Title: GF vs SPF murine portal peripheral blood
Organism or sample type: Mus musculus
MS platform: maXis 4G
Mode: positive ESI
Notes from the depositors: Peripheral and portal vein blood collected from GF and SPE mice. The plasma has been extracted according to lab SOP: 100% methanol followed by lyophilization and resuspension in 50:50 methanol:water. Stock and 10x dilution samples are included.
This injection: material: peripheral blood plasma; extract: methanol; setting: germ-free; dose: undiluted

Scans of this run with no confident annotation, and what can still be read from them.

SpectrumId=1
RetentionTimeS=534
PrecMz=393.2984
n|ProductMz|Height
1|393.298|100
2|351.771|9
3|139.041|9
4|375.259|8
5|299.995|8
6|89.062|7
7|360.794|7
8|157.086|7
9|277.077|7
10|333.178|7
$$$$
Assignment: Ion formula probably C22H42NaO4+. This ion alone may not settle the call.

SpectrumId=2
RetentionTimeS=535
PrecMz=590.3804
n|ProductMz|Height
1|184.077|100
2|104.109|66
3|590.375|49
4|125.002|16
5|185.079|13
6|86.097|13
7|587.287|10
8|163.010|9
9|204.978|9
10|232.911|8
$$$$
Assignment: Tentatively the lipid PC 22:2 (C30H56NO8P, [M+H]+). Estimated probability 0.56.
Peak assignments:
  86.097 = C5H12N+
  104.109 = C5H14NO+
  184.077 = C12H10NO+

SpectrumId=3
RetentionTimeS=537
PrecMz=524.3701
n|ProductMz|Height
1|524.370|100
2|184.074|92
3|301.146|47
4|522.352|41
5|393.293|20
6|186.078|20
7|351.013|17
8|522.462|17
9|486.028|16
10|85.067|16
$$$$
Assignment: Ion formula C26H55NO7P+; adduct and structure open. This scan alone may not settle the call.

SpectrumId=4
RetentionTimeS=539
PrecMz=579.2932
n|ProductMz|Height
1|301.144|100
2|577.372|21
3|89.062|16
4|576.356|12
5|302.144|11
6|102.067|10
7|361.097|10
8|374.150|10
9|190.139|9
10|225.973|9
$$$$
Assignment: Ion formula probably C32H44NaO8+. Estimated probability 0.53.

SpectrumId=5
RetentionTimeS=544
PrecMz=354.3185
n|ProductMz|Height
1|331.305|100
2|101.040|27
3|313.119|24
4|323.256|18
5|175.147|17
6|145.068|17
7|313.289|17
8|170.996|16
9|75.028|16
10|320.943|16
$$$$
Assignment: Low-mass fragments fit 101.040 C8H5+.

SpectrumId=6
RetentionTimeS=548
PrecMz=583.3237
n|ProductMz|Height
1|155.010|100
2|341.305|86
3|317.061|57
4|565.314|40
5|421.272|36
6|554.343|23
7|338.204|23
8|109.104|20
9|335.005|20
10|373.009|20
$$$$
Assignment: Ion formula probably C27H52O11P+. This scan alone may not settle the call.

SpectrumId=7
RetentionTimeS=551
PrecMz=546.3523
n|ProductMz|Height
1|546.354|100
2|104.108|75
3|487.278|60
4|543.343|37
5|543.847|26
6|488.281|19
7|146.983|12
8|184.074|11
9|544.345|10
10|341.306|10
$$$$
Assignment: Tentatively the lipid LPC 18:0 (C26H54NO7P, [M+Na]+). Estimated probability 0.53.
Peak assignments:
  104.108 = C5H14NO+
  146.983 = C2H5NaO4P+
  341.306 = C21H41O3+
  487.278 = C23H45NaO7P+
  546.354 = precursor

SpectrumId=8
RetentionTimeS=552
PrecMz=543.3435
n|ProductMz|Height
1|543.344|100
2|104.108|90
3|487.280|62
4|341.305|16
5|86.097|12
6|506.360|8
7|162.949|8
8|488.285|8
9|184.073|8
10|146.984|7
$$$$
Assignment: Neutral losses: C4H8 to 487.280. Low-mass fragments fit 104.108 C5H14NO+, 86.097 C5H12N+. Possible markers: 104.108 (choline).

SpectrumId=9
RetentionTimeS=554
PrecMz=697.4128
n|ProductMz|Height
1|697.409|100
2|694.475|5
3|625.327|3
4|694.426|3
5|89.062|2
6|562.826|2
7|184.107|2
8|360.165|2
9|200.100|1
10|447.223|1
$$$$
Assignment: Ion formula probably C35H63NaO10P+. This ion alone may not settle the call.

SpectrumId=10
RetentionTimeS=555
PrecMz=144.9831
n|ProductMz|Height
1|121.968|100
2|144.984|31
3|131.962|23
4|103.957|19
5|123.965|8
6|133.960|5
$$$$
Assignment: Likely inorganic or metal-containing ion. This scan alone may not settle the call. Estimated probability 0.51.

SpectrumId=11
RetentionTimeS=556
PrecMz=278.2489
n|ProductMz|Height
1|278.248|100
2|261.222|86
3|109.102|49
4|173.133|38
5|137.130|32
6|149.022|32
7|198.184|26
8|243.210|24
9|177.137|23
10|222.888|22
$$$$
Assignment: Ion formula probably C18H32NO+. Much of the strong signal is not assigned to this ion.

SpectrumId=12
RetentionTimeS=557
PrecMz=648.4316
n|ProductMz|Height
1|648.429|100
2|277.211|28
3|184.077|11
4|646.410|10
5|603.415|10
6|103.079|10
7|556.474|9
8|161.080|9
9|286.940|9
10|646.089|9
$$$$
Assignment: Neutral losses: CH3NO to 603.415.

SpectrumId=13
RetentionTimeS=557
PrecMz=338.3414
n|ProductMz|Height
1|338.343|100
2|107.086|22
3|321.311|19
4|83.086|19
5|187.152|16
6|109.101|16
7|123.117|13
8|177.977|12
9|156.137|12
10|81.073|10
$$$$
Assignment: Ion formula C22H44NO+; adduct and structure open. This scan alone may not settle the call.

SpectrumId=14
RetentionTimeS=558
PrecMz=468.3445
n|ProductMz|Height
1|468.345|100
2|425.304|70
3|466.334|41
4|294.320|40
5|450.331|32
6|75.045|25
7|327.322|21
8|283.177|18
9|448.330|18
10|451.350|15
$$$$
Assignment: Ion formula C23H51NO6P+; adduct and structure open. This scan alone may not settle the call.

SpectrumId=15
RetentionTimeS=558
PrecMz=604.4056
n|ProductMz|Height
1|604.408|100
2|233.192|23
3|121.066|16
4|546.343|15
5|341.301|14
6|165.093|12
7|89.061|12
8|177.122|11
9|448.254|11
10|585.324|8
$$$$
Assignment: Ion formula probably C31H58NO10+. The call may need more than this one scan.

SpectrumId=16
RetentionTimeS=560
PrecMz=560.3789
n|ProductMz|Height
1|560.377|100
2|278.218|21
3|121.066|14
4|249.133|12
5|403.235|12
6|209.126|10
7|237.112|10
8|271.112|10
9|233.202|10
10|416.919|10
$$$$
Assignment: Ion formula probably C29H54NO9+. The call may need more than this one scan.

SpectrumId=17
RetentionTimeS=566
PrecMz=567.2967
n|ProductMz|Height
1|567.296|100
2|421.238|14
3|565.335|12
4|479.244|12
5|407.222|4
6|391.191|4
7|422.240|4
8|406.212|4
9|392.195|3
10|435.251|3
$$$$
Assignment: C34H39N4O4+; most likely C34H38N4O4 as [M+H]+. No structure assigned. This scan alone may not settle the call. Estimated probability 0.81.
Peak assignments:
  406.212 = C24H28N3O3+
  479.244 = C30H31N4O2+
  567.296 = precursor

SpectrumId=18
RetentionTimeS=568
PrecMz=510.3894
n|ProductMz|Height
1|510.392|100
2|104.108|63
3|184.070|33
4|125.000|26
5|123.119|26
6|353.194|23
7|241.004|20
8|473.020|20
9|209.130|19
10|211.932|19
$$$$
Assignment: Ion formula C26H57NO6P+; adduct and structure open. This scan alone may not settle the call.

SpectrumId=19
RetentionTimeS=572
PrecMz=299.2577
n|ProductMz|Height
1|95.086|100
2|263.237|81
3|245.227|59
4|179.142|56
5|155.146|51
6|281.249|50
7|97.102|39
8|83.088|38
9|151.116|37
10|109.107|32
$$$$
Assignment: Ion formula C18H35O3+; adduct and structure open.

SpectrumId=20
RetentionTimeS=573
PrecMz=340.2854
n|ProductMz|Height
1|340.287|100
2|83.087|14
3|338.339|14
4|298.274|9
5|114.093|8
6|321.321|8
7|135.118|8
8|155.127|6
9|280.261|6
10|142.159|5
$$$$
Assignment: Ion formula probably C20H38NO3+.

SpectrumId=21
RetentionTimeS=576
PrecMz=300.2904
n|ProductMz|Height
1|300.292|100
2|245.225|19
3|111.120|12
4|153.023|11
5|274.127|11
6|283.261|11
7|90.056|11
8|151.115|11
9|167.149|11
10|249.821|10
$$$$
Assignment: Ion formula probably C18H38NO2+.

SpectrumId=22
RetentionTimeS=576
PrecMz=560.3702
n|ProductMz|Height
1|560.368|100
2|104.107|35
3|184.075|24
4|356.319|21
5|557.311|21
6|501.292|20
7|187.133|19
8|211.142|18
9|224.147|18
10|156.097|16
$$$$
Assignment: Ion formula C27H56NNaO7P+; adduct and structure open. This scan alone may not settle the call.

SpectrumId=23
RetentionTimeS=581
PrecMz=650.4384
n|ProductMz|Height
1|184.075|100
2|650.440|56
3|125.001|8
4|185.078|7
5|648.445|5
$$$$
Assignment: Tentatively the lipid PC 25:1;O (C33H64NO9P, [M+H]+). Estimated probability 0.52.
Peak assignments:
  125.001 = C2H6O4P+
  650.440 = precursor

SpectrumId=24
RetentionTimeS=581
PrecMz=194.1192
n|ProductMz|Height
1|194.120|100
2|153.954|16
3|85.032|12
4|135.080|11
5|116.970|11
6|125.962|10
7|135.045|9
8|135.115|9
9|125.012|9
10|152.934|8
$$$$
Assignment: Ion formula probably C11H16NO2+. This scan alone may not settle the call.

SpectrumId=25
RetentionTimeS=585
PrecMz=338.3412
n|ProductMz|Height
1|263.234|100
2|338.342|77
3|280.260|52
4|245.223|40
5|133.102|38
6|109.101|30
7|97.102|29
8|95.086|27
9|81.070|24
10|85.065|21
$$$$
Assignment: Ion formula C22H44NO+; adduct and structure open. This scan alone may not settle the call.

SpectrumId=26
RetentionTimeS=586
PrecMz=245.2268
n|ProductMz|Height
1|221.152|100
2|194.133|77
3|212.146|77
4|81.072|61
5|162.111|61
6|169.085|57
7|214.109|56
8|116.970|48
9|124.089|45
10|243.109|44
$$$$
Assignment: Low-mass fragments fit 81.072 C6H9+.

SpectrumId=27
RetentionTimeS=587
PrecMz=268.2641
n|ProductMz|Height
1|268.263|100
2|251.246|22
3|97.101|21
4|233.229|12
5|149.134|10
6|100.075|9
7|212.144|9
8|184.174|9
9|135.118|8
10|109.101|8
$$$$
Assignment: Ion formula probably C17H34NO+.

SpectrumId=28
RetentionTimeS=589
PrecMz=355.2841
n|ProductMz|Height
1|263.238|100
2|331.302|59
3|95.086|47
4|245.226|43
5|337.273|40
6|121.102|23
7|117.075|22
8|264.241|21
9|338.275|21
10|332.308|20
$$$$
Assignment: Likely the lipid MG 18:2 (C21H38O4, [M+H]+).

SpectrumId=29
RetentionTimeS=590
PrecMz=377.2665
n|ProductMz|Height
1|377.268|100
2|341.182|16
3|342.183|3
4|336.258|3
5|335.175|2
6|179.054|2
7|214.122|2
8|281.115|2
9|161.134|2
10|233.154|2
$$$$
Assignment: Ion formula probably C21H38NaO4+. This ion alone may not settle the call.

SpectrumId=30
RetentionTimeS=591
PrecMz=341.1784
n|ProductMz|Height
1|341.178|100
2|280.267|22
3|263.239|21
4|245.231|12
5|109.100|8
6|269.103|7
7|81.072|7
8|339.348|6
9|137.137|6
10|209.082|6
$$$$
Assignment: Low-mass fragments fit 81.072 C6H9+.

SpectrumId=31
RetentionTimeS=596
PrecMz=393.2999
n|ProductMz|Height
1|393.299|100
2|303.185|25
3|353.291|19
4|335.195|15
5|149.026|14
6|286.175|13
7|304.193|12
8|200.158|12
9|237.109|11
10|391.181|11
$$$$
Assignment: Ion formula probably C22H42NaO4+. This ion alone may not settle the call. Much of the strong signal is not assigned to this ion.

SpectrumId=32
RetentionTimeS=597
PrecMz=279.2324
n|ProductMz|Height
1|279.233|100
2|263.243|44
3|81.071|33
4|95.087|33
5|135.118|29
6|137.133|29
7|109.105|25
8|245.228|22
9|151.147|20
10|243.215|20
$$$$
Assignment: Ion formula C18H31O2+; adduct and structure open.

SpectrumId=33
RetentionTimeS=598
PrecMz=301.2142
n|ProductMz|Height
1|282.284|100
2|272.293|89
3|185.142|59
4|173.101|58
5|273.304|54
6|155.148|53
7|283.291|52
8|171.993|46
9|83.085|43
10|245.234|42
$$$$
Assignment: Ion formula C18H30NaO2+; adduct and structure open. This ion alone may not settle the call. Much of the strong signal is not assigned to this ion.

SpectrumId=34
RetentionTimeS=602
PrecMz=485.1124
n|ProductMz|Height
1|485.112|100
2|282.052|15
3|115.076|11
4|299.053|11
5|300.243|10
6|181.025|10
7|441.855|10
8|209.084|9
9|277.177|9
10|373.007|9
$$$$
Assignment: Ion formula probably C23H21F3N2NaO3S+. This ion alone may not settle the call.
